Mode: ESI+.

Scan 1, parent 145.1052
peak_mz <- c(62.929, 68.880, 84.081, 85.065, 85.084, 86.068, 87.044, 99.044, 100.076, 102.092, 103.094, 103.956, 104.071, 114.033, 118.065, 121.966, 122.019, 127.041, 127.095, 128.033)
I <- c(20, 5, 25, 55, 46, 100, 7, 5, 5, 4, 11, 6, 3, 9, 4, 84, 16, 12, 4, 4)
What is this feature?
Composition C7H14NO2+; not identified further. The selected precursor is its M+1 isotope peak. Retention time: 0.4 min.

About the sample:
Source given for the study: community of bacterial strains
MS platform: Q Exactive Plus
Sample metadata: medium: marine broth; material: bacterial culture ethyl acetate extract; setting: sponge inner cup; extract: ethyl acetate; method: Q Exactive Plus, C18, positive mode
Study: 18 Bacterial Strains Cliona Patera 03092020
Accession: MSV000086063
